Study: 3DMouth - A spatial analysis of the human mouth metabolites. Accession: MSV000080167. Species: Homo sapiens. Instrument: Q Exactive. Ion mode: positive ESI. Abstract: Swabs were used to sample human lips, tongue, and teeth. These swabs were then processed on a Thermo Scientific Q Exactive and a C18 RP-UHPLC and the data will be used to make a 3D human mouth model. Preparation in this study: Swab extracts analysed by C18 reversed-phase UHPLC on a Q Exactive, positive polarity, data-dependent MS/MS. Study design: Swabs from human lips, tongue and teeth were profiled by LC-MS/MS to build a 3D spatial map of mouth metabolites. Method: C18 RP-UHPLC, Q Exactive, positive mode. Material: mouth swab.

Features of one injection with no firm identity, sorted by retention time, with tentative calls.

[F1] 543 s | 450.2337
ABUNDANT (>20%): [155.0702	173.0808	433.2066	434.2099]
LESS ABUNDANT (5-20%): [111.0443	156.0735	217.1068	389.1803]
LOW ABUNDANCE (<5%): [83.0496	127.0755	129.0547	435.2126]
[M+NH4]+ of C20H32O10, probably 1,4,7,14,17,20-hexaoxacyclohexacosane-8,13,21,26-tetrone, O=C1CCCCC(=O)OCCOCCOC(=O)CCCCC(=O)OCCOCCO1. (p = 0.74).
Chance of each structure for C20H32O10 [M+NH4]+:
1,4,7,14,17,20-hexaoxacyclohexacosane-8,13,21,26-tetrone, O=C1CCCCC(=O)OCCOCCOC(=O)CCCCC(=O)OCCOCCO1, p=74%
none of these, p=26%
Fragment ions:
83.0496: C5H7O+
111.0443: C6H7O2+
173.0808: C8H13O4+
217.1068: C10H17O5+
389.1803: C18H29O9+
433.2066: C20H33O10+

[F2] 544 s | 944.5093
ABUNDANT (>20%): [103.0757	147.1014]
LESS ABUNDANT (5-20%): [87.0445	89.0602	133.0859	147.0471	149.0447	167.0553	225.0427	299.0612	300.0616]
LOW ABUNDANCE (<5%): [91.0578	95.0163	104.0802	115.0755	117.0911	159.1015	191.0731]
Fragments with one fitting formula: 89.0602 C4H9O2+, 87.0445 C4H7O2+.

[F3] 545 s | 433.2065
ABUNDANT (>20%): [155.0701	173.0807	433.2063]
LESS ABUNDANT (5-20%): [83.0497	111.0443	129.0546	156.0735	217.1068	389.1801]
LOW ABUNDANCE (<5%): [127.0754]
[M+H]+ of C20H32O10; best candidate, uncertain: 1,4,7,14,17,20-hexaoxacyclohexacosane-8,13,21,26-tetrone, O=C1CCCCC(=O)OCCOCCOC(=O)CCCCC(=O)OCCOCCO1. (p = 0.67).
Chance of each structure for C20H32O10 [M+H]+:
1,4,7,14,17,20-hexaoxacyclohexacosane-8,13,21,26-tetrone, O=C1CCCCC(=O)OCCOCCOC(=O)CCCCC(=O)OCCOCCO1, p=67%
none of these, p=33%
Fragment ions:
83.0497: C5H7O+
111.0443: C6H7O2+
127.0754: C7H11O2+
129.0546: C6H9O3+
173.0807: C8H13O4+
217.1068: C10H17O5+
389.1801: C18H29O9+
433.2063: C20H33O10+ (precursor)

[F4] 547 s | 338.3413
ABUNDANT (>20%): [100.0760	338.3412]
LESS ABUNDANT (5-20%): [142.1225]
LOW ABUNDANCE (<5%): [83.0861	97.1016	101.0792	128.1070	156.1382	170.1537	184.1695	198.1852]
Ion C22H44NO+, likely [M+H]+ of C22H43NO; structure open. Likely class: Fatty Acyls. (p = 0.87).
Fragment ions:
83.0861: C6H11+
100.0760: C5H10NO+
142.1225: C8H16NO+
156.1382: C9H18NO+
170.1537: C10H20NO+
184.1695: C11H22NO+
198.1852: C12H24NO+
338.3412: C22H44NO+ (precursor)

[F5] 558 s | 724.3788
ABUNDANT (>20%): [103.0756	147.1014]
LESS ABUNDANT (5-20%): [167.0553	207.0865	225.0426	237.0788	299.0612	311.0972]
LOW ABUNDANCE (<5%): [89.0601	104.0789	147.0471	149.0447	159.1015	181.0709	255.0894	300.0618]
Formula candidates: C33H58NO16+, score 0.13; C30H62NO16S+, score 0.12.

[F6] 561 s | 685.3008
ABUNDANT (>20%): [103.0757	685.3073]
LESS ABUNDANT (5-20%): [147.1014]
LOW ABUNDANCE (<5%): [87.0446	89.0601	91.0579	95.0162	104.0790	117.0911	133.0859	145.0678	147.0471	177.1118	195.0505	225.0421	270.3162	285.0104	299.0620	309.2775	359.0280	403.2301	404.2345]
Fragments with one fitting formula: 89.0601 C4H9O2+, 87.0446 C4H7O2+.

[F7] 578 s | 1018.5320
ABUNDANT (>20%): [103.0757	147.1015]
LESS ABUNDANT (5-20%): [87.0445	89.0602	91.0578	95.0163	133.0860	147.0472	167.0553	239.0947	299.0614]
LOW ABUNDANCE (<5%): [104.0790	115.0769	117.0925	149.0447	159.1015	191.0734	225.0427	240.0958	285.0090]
Fragments with one fitting formula: 89.0602 C4H9O2+, 87.0445 C4H7O2+.

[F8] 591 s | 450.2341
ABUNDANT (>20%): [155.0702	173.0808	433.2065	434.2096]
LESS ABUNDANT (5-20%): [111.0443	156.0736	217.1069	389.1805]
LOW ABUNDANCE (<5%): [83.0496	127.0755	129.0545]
[M+NH4]+ of C20H32O10, probably 1,4,7,14,17,20-hexaoxacyclohexacosane-8,13,21,26-tetrone, O=C1CCCCC(=O)OCCOCCOC(=O)CCCCC(=O)OCCOCCO1. Likely class: Carboxylic acids and derivatives. (p = 0.74).
Chance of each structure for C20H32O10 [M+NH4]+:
1,4,7,14,17,20-hexaoxacyclohexacosane-8,13,21,26-tetrone, O=C1CCCCC(=O)OCCOCCOC(=O)CCCCC(=O)OCCOCCO1, p=74%
none of these, p=26%
Fragment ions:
83.0496: C5H7O+
111.0443: C6H7O2+
173.0808: C8H13O4+
217.1069: C10H17O5+
389.1805: C18H29O9+
433.2065: C20H33O10+

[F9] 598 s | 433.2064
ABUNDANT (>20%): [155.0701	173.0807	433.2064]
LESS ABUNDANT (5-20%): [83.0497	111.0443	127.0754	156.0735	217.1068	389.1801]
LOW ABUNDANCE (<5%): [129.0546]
[M+H]+ of C20H32O10; best candidate, uncertain: 1,4,7,14,17,20-hexaoxacyclohexacosane-8,13,21,26-tetrone, O=C1CCCCC(=O)OCCOCCOC(=O)CCCCC(=O)OCCOCCO1. Likely class: Carboxylic acids and derivatives. (p = 0.67).
Chance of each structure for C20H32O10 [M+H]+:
1,4,7,14,17,20-hexaoxacyclohexacosane-8,13,21,26-tetrone, O=C1CCCCC(=O)OCCOCCOC(=O)CCCCC(=O)OCCOCCO1, p=67%
none of these, p=33%
Fragment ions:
83.0497: C5H7O+
111.0443: C6H7O2+
127.0754: C7H11O2+
129.0546: C6H9O3+
173.0807: C8H13O4+
217.1068: C10H17O5+
389.1801: C18H29O9+
433.2064: C20H33O10+ (precursor)

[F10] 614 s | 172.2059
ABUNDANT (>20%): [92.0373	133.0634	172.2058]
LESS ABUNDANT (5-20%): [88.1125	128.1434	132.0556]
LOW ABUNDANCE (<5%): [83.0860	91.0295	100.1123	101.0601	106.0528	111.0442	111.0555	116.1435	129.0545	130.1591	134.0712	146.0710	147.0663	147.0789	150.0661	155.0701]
Tentative composition C11H26N+. This spectrum alone may not be enough to confirm it.

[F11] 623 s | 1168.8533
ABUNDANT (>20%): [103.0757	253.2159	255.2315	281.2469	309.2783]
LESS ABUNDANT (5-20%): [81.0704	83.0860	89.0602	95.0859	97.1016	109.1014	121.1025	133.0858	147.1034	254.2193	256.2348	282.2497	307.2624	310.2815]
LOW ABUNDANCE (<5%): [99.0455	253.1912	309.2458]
Fragments with one fitting formula: 121.1025 C9H13+, 97.1016 C7H13+, 89.0602 C4H9O2+, 83.0860 C6H11+.

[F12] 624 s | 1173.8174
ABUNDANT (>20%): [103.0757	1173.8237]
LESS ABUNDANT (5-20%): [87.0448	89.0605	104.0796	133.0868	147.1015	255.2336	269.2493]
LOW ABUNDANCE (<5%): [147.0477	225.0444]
Fragments with one fitting formula: 89.0605 C4H9O2+, 87.0448 C4H7O2+.

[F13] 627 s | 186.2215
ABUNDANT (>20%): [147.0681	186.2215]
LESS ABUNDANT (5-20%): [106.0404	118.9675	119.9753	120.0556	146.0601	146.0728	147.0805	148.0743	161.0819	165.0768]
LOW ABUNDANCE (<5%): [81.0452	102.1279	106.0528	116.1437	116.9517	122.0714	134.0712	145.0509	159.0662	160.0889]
Tentative composition C12H28N+. Possibly formed in the source.

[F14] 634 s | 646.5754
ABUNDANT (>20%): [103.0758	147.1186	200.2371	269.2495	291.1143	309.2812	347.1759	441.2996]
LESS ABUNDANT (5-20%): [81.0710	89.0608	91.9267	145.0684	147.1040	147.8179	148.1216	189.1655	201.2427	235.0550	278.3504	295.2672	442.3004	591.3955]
Tentative composition C41H76NO4+. This scan alone may not settle the call. (p = 0.69).
Fragment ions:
81.0710: C6H9+
103.0758: C5H11O2+
147.1186: C11H15+
189.1655: C14H21+
200.2371: C13H30N+
269.2495: C17H33O2+
295.2672: C19H35O2+
309.2812: C20H37O2+

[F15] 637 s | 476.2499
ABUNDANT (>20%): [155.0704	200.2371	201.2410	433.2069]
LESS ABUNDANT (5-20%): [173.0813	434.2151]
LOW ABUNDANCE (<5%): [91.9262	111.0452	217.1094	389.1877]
Formula candidates: C22H38NO10+, score 0.26.

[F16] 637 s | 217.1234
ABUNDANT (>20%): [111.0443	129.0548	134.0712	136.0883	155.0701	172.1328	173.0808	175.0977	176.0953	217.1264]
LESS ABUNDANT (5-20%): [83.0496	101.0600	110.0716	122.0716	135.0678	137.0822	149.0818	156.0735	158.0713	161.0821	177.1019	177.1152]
No annotation.

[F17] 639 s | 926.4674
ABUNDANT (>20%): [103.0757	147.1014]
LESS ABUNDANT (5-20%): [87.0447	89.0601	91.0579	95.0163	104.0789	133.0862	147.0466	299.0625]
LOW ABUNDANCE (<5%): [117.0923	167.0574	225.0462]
Fragments with one fitting formula: 89.0601 C4H9O2+, 87.0447 C4H7O2+.

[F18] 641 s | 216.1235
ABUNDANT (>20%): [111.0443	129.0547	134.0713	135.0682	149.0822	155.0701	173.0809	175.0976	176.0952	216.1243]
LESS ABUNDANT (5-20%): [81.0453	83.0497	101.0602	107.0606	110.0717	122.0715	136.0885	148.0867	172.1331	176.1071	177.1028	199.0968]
Losses from the precursor: NH3 to 199.0968, CO2 to 172.1331. Formula candidates: C10H18NO4+, score 0.61. Assuming C10H18NO4+: peaks explained: 199.0968 C10H15O4+, 175.0976 C8H15O4+, 173.0809 C8H13O4+, 172.1331 C9H18NO2+, 149.0822 C6H13O4+, 129.0547 C6H9O3+, 111.0443 C6H7O2+, 101.0602 C5H9O2+, 83.0497 C5H7O+.

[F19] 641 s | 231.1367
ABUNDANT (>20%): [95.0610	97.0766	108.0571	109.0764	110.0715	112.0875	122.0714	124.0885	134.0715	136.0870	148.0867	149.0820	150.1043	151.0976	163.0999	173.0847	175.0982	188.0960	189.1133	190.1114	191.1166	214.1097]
Losses from the precursor: NH3 to 214.1097.

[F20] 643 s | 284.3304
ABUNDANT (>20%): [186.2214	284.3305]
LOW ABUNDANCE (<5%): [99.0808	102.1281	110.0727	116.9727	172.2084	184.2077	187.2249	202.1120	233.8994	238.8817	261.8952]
Tentative composition C19H42N+. This scan alone may not settle the call. (p = 0.81).
Fragment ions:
102.1281: C6H16N+
172.2084: C11H26N+
186.2214: C12H28N+
284.3305: C19H42N+ (precursor)

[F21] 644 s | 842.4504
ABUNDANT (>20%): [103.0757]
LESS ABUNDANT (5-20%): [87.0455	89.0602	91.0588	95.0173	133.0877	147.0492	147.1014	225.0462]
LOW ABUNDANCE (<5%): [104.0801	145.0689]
Fragments with one fitting formula: 89.0602 C4H9O2+, 87.0455 C4H7O2+.

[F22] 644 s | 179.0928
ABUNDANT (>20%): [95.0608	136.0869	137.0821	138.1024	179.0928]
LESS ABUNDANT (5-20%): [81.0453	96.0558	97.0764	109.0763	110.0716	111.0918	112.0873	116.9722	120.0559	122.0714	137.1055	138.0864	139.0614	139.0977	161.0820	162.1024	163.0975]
Ion C8H11N4O+, likely [M+H]+ of C8H10N4O; structure open. (p = 0.85).
Fragment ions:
81.0453: C4H5N2+
95.0608: C5H7N2+
96.0558: C4H6N3+
97.0764: C5H9N2+
109.0763: C6H9N2+
110.0716: C5H8N3+
111.0918: C6H11N2+
112.0873: C5H10N3+
120.0559: C6H6N3+
122.0714: C6H8N3+
136.0869: C7H10N3+
137.0821: C6H9N4+
139.0614: C5H7N4O+
161.0820: C8H9N4+
179.0928: C8H11N4O+ (precursor)
